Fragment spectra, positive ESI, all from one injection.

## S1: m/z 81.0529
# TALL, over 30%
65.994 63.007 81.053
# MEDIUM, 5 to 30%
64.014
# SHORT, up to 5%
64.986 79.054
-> Tentative composition C5H6N+. The selected precursor is its M+1 isotope peak. RT 18.2 min.

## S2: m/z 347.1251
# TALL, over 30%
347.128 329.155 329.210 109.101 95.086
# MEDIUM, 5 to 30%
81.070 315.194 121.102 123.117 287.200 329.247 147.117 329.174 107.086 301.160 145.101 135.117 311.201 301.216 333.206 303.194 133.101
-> Ion formula C20H20NaO4+; adduct and structure open. Another ion of the same compound would help confirm this. RT 18.3 min.

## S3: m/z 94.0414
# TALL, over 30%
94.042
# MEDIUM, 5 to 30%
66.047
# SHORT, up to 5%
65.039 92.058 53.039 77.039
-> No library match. Formula: undetermined. Neutral losses: CO to 66.047. Fragments with one fitting formula: 65.039 C5H5+, 53.039 C4H5+. RT 18.2 min.

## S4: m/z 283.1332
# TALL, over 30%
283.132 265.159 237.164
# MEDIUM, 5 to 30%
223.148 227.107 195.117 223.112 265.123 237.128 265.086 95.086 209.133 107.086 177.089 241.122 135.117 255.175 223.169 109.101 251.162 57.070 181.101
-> Tentative composition C18H19O3+. This scan alone may not settle the call. RT 18.2 min.
Peaks: m/z 57.070 C4H9+; m/z 95.086 C7H11+; m/z 107.086 C8H11+; m/z 109.101 C8H13+; m/z 135.117 C10H15+; m/z 181.101 C14H13+; m/z 195.117 C15H15+ (C3H4O3 lost); m/z 209.133 C16H17+ (C2H2O3 lost); m/z 223.112 C16H15O+ (C2H4O2 lost); m/z 227.107 C15H15O2+ (C3H4O lost); m/z 237.128 C17H17O+ (CH2O2 lost); m/z 241.122 C16H17O2+ (C2H2O lost); m/z 265.123 C18H17O2+ (H2O lost); m/z 283.132 C18H19O3+ (precursor)

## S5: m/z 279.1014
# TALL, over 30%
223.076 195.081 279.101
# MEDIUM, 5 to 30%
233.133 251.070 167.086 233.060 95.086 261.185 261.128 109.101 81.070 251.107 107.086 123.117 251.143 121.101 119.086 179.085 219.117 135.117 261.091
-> Ion formula C18H15O3+; adduct and structure open. This scan alone may not settle the call. RT 18.3 min.
Peaks: m/z 81.070 C6H9+; m/z 167.086 C13H11+; m/z 179.085 C14H11+; m/z 195.081 C14H11O+ (C4H4O2 lost); m/z 223.076 C15H11O2+ (C3H4O lost); m/z 233.060 C16H9O2+ (C2H6O lost); m/z 251.070 C16H11O3+ (C2H4 lost); m/z 251.107 C17H15O2+ (CO lost); m/z 261.091 C18H13O2+ (H2O lost); m/z 279.101 C18H15O3+ (precursor)

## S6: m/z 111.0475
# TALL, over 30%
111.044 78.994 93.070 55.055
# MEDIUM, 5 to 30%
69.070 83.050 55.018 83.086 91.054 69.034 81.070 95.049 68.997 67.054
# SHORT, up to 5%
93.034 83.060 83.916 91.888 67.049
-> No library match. Formula: undetermined. RT 18.1 min.

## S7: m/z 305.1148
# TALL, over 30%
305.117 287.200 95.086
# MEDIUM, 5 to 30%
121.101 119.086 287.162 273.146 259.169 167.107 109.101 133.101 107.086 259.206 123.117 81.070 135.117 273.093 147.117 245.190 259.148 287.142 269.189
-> Tentative composition C18H18NaO3+. Another ion of the same compound would help confirm this. RT 18.1 min.

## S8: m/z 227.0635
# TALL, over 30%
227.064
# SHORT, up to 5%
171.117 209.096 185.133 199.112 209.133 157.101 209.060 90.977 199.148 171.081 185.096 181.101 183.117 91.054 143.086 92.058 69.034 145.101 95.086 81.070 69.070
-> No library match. Formula: undetermined. Fragments with one fitting formula: 69.034 C4H5O+. RT 18.3 min.

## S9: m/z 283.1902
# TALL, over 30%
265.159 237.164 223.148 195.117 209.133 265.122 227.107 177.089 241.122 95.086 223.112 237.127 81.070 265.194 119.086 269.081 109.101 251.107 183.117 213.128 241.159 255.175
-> Ion formula C16H27O4+; adduct and structure open. Another ion of the same compound would help confirm this. RT 18.2 min.

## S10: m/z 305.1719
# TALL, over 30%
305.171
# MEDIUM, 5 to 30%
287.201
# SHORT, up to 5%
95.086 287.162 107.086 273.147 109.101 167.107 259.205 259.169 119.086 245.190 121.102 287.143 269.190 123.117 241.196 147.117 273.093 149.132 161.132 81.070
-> Tentative composition C16H26NaO4+. RT 18.1 min.
Peaks: m/z 81.070 C6H9+; m/z 95.086 C7H11+; m/z 107.086 C8H11+; m/z 109.101 C8H13+; m/z 119.086 C9H11+; m/z 121.102 C9H13+; m/z 123.117 C9H15+; m/z 147.117 C11H15+; m/z 149.132 C11H17+; m/z 161.132 C12H17+; m/z 167.107 C10H15O2+; m/z 273.147 C15H22NaO3+ (CH4O lost); m/z 287.162 C16H24NaO3+ (H2O lost); m/z 305.171 C16H26NaO4+ (precursor)

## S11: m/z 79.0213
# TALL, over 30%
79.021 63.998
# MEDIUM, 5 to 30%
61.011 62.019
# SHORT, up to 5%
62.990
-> Best structure, with high confidence: Dimethyl sulfoxide, C[S+](C)[O-] (C2H6OS, [M+H]+). RT 18.1 min.
Structure candidates for C2H6OS [M+H]+, most likely first: Dimethyl sulfoxide, C[S+](C)[O-] (0.90); something else (0.10)
Peaks: m/z 61.011 C2H5S+ (H2O lost); m/z 79.021 C2H7OS+ (precursor)

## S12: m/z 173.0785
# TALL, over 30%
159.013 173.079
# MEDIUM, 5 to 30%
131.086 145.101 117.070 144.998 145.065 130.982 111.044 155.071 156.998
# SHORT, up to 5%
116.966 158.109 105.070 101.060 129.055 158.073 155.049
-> Tentative composition C6H14NaO4+. Another ion of the same compound would help confirm this. RT 18.1 min.

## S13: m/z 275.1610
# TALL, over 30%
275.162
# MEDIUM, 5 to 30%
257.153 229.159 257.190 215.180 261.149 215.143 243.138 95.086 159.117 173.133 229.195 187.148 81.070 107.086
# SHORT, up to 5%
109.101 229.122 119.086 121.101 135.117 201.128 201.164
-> Tentative composition C15H24NaO3+. Another ion of the same compound would help confirm this. RT 18.2 min.
Peaks: m/z 81.070 C6H9+; m/z 95.086 C7H11+; m/z 107.086 C8H11+; m/z 109.101 C8H13+; m/z 119.086 C9H11+; m/z 121.101 C9H13+; m/z 135.117 C10H15+; m/z 159.117 C12H15+; m/z 173.133 C13H17+; m/z 187.148 C14H19+ (CH5NaO3 lost); m/z 201.128 C14H17O+ (CH7NaO2 lost); m/z 201.164 C15H21+ (H3NaO3 lost); m/z 215.143 C15H19O+ (H5NaO2 lost); m/z 275.162 C15H24NaO3+ (precursor)

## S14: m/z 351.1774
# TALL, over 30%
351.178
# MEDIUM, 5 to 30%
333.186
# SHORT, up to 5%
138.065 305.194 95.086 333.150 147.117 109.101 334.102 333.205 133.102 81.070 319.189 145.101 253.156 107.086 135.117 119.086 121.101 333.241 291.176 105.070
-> Tentative composition C17H28NaO6+. Another ion of the same compound would help confirm this. RT 18.2 min.
Peaks: m/z 81.070 C6H9+; m/z 95.086 C7H11+; m/z 105.070 C8H9+; m/z 107.086 C8H11+; m/z 109.101 C8H13+; m/z 119.086 C9H11+; m/z 121.101 C9H13+; m/z 133.102 C10H13+; m/z 135.117 C10H15+; m/z 145.101 C11H13+; m/z 147.117 C11H15+; m/z 351.178 C17H28NaO6+ (precursor)

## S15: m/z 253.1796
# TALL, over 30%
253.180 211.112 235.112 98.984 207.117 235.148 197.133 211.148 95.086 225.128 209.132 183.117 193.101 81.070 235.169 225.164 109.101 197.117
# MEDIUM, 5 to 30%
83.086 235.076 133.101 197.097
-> Tentative composition C15H25O3+. RT 18.1 min.

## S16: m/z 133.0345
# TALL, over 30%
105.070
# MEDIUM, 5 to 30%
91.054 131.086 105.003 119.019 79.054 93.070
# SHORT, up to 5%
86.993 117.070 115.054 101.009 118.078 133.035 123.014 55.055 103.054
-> Likely magnesium adduct ion: MgC3H9O4+. This scan alone may not settle the call. RT 18.3 min.

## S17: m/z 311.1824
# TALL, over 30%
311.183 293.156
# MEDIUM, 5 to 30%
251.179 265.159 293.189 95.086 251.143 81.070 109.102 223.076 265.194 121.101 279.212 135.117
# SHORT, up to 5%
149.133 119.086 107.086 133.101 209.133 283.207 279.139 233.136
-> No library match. Formula: undetermined. Neutral losses: C6H6 to 233.136. Fragments with one fitting formula: 149.133 C11H17+, 135.117 C10H15+, 133.101 C10H13+, 121.101 C9H13+, 119.086 C9H11+, 109.102 C8H13+, 107.086 C8H11+, 95.086 C7H11+, 81.070 C6H9+. RT 18.2 min.

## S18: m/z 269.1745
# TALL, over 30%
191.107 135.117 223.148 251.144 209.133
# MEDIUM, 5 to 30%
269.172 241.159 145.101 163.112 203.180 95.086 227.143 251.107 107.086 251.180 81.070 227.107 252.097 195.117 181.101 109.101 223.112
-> Ion formula C15H25O4+; adduct and structure open. This scan alone may not settle the call. RT 18.2 min.
Peaks: m/z 81.070 C6H9+; m/z 95.086 C7H11+; m/z 107.086 C8H11+; m/z 109.101 C8H13+; m/z 135.117 C10H15+; m/z 145.101 C11H13+; m/z 163.112 C11H15O+; m/z 181.101 C14H13+ (CH12O4 lost); m/z 191.107 C12H15O2+ (C3H10O2 lost); m/z 269.172 C15H25O4+ (precursor)

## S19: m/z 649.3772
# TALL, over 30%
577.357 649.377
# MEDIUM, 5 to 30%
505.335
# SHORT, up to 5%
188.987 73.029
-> Likely formula C30H58O13 ([M+Na]+, ion C30H58NaO13+). Class: Carboxylic acids and derivatives. RT 18.1 min.
Structure candidates for C30H58O13 [M+Na]+, most likely first: CCCCCCCCC(=O)OCCOCCOCCOCCOCCOCCOCCOCCOCCOCCC(=O)O (0.12); something else (0.88)
Peaks: m/z 505.335 C24H50NaO9+; m/z 577.357 C27H54NaO11+ (C3H4O2 lost); m/z 649.377 C30H58NaO13+ (precursor)

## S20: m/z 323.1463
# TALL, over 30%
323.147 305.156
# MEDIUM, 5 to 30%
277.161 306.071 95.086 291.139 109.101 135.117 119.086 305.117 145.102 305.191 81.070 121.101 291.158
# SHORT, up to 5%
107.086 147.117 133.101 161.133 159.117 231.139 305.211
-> Likely formula C15H24O6 ([M+Na]+, ion C15H24NaO6+). RT 18.3 min.

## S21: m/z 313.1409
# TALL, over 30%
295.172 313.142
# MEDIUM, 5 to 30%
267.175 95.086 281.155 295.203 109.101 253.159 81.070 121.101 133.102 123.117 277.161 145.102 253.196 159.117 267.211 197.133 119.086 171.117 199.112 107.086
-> Ion formula C17H22NaO4+; adduct and structure open. Another ion of the same compound would help confirm this. RT 18.3 min.

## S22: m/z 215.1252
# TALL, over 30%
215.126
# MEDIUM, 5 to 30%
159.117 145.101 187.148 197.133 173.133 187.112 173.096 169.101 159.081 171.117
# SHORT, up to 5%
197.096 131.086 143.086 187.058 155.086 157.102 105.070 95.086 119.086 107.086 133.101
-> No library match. Formula: undetermined. RT 18.3 min.

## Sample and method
Mass spectrometer: Q Exactive HF
Preparation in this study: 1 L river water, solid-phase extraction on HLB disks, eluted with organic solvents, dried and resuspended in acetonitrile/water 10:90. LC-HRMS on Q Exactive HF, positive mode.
Method: LC-HRMS Q Exactive HF, positive mode
Material: river surface water
Extract: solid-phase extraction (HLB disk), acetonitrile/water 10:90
Setting: river, Luxembourg monitoring
Project: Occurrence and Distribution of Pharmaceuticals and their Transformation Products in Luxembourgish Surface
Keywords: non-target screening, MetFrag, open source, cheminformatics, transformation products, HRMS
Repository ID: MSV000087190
